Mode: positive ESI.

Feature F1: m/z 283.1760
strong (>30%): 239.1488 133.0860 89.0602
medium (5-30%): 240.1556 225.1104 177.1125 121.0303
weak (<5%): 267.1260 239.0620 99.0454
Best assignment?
Likely Hexaethylene glycol, OCCOCCOCCOCCOCCOCCO (C12H26O7, [M+H]+). Likely class: Organooxygen compounds. Estimated probability 0.89. RT 68 s.
Annotated peaks: 239.1488 C10H23O6+ (C2H4O lost) | 177.1125 C8H17O4+ (C4H10O3 lost) | 133.0860 C6H13O3+ (C6H14O4 lost) | 89.0602 C4H9O2+ (C8H18O5 lost)
Structure candidates for C12H26O7 [M+H]+, most likely first: Hexaethylene glycol, OCCOCCOCCOCCOCCOCCO, p=0.89 | none of these, p=0.11

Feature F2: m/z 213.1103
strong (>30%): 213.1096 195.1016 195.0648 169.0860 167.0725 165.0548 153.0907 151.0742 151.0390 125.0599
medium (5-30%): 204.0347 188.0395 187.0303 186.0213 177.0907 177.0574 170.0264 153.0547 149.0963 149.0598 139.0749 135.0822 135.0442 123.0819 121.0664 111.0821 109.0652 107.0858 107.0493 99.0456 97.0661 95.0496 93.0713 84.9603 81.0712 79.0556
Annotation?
Best ion formula, uncertain: C9H18NaO4+. The call may need more than this one scan. RT 65 s.

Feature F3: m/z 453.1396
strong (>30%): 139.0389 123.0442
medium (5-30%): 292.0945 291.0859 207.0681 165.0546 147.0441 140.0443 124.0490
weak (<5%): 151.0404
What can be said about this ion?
Tentatively Catechin 7-O-glucopyranoside, OCC1OC(Oc2cc(O)c3c(c2)OC(c2ccc(O)c(O)c2)C(O)C3)C(O)C(O)C1O or a related isomer (C21H24O11, [M+H]+). Likely class: Flavonoids. Estimated probability 0.50. RT 63 s.
Annotated peaks: 291.0859 C15H15O6+ (C6H10O5 lost) | 165.0546 C9H9O3+ | 147.0441 C9H7O2+ | 139.0389 C7H7O3+ | 123.0442 C7H7O2+
Structure candidates for C21H24O11 [M+H]+, most likely first: Catechin 7-O-glucopyranoside, OCC1OC(Oc2cc(O)c3c(c2)OC(c2ccc(O)c(O)c2)C(O)C3)C(O)C(O)C1O, p=0.50 | Catechin-5-O-glucoside, OCC1OC(Oc2cc(O)cc3c2CC(O)C(c2ccc(O)c(O)c2)O3)C(O)C(O)C1O, p=0.17 | Catechin 4'-O-glucopyranoside, OCC1OC(Oc2ccc(C3Oc4cc(O)cc(O)c4CC3O)cc2O)C(O)C(O)C1O, p=0.07 | Catechin 3'-glucoside, OCC1OC(Oc2cc(C3Oc4cc(O)cc(O)c4CC3O)ccc2O)C(O)C(O)C1O, p=0.05 | none of these, p=0.21

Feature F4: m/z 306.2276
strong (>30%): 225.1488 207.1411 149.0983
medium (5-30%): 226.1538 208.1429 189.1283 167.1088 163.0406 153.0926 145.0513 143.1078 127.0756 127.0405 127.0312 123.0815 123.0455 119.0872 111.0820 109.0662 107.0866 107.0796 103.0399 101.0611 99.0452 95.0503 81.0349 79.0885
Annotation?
Best ion formula, uncertain: C15H32NO5+. The call may need more than this one scan. RT 79 s.

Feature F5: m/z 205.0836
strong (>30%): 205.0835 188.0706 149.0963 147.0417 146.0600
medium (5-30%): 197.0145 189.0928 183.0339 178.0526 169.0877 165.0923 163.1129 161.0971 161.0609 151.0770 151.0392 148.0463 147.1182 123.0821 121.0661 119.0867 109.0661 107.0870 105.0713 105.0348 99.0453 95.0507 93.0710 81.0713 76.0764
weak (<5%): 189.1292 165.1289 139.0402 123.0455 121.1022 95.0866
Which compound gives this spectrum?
Composition C10H14NaO3+; not identified further. This scan alone may not settle the call. RT 78 s.

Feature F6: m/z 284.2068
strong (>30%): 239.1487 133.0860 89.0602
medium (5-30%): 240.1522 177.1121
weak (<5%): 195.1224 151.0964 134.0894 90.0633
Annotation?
[M+NH4]+ of C12H26O6; best candidate, uncertain: 3,6,9,12,15-Pentaoxaheptadecan-1-ol, CCOCCOCCOCCOCCOCCO. Likely class: Organooxygen compounds. Estimated probability 0.55. RT 63 s.
Annotated peaks: 239.1487 C10H23O6+ (C2H7N lost) | 195.1224 C8H19O5+ (C4H11NO lost) | 151.0964 C6H15O4+ (C6H15NO2 lost) | 133.0860 C6H13O3+ (C6H17NO3 lost) | 89.0602 C4H9O2+ (C8H21NO4 lost)
Structure candidates for C12H26O6 [M+NH4]+, most likely first: 3,6,9,12,15-Pentaoxaheptadecan-1-ol, CCOCCOCCOCCOCCOCCO, p=0.55 | none of these, p=0.45

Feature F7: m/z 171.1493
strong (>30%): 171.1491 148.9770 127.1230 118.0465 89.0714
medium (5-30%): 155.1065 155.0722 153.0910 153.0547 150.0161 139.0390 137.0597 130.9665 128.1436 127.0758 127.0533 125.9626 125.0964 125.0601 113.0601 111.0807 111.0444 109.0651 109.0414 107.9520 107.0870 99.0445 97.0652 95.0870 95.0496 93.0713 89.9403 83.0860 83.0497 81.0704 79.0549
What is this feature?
Best ion formula, uncertain: C9H19N2O+. This scan alone may not settle the call. Much of the strong signal is not assigned to this ion. RT 64 s.

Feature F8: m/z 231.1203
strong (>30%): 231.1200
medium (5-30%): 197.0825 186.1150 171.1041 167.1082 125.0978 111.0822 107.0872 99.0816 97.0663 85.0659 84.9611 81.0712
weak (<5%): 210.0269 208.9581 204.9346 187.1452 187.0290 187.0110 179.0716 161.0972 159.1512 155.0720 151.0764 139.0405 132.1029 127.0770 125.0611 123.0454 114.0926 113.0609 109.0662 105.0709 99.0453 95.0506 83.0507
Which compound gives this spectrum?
Composition C9H20NaO5+; not identified further. This ion alone may not settle the call. RT 74 s.

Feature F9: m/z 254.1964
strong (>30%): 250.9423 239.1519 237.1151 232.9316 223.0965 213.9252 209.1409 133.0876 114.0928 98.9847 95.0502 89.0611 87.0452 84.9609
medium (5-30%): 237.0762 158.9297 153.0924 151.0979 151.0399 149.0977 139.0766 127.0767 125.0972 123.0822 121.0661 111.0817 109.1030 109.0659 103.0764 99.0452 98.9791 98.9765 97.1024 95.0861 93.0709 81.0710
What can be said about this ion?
Best ion formula, uncertain: C11H28NO5+. This scan alone may not settle the call. Much of the strong signal is not assigned to this ion. RT 73 s.

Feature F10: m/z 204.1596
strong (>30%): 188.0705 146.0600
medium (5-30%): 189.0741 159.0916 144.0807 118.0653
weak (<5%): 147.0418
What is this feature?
Best ion formula, uncertain: C10H22NO3+. This scan alone may not settle the call. Much of the strong signal is not assigned to this ion. RT 69 s.

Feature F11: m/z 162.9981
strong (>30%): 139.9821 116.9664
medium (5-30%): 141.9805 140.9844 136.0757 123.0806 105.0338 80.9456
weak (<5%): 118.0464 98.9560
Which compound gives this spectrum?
Reads as inorganic or metal-containing ion. Estimated probability 0.80. RT 61 s.

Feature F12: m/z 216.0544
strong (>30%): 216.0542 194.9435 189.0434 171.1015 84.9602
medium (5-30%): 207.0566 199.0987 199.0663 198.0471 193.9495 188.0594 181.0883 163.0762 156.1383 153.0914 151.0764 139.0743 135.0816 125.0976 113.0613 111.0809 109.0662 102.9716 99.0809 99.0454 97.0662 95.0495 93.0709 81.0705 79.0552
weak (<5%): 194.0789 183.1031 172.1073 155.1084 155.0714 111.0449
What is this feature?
Neutral losses: HCN to 189.0434, CO to 188.0594. By mass alone: 111.0809 C7H11O+, 111.0449 C6H7O2+, 99.0809 C6H11O+, 95.0495 C6H7O+, 81.0705 C6H9+. RT 64 s.

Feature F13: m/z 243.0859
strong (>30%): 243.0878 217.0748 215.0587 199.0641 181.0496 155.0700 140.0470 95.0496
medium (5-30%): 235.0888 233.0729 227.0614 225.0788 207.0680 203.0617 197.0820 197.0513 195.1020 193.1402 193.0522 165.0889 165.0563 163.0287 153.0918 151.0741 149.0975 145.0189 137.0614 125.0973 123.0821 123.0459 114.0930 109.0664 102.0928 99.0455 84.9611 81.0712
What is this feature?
Composition C11H15O6+; not identified further. This scan alone may not settle the call. Much of the strong signal is not assigned to this ion. RT 65 s.

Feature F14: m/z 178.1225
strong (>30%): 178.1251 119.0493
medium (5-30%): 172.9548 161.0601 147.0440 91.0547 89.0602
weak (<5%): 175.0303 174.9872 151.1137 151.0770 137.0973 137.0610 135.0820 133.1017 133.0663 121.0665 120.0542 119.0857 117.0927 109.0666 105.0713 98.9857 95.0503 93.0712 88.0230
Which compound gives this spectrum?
Neutral losses: C3H9N to 119.0493. By mass alone: 133.1017 C10H13+, 119.0857 C9H11+, 91.0547 C7H7+. RT 80 s.

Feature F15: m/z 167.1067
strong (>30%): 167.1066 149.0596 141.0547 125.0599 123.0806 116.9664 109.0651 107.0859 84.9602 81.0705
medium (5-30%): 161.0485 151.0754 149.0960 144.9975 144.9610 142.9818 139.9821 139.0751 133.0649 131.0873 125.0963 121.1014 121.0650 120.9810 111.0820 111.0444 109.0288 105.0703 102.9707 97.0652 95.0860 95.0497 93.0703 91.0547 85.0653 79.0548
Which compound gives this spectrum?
Ion C10H15O2+, likely [M+H]+ of C10H14O2; structure open. Estimated probability 0.91. RT 65 s.
Annotated peaks: 167.1066 C10H15O2+ precursor | 151.0754 C9H11O2+ (CH4 lost) | 149.0960 C10H13O+ (H2O lost) | 139.0751 C8H11O2+ (C2H4 lost) | 133.0649 C9H9O+ (CH6O lost) | 125.0963 C8H13O+ (C2H2O lost) | 125.0599 C7H9O2+ (C3H6 lost) | 123.0806 C8H11O+ (C2H4O lost) | 121.1014 C9H13+ (CH2O2 lost) | 121.0650 C8H9O+ (C2H6O lost) | 111.0444 C6H7O2+ (C4H8 lost) | 109.0651 C7H9O+ (C3H6O lost) | 109.0288 C6H5O2+ (C4H10 lost) | 107.0859 C8H11+ (C2H4O2 lost) | 105.0703 C8H9+ (C2H6O2 lost) | 97.0652 C6H9O+ (C4H6O lost) | 95.0860 C7H11+ (C3H4O2 lost) | 95.0497 C6H7O+ (C4H8O lost) | 93.0703 C7H9+ (C3H6O2 lost) | 91.0547 C7H7+ (C3H8O2 lost) | 85.0653 C5H9O+ (C5H6O lost) | 81.0705 C6H9+ (C4H6O2 lost) | 79.0548 C6H7+ (C4H8O2 lost)

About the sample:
Listed for the study as a whole: Homo sapiens, environmental samples
Mass spectrometer: Orbitrap (Q-Exactive)
Preparation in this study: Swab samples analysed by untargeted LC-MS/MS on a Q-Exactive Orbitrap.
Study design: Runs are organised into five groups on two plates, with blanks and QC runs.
Material: swab
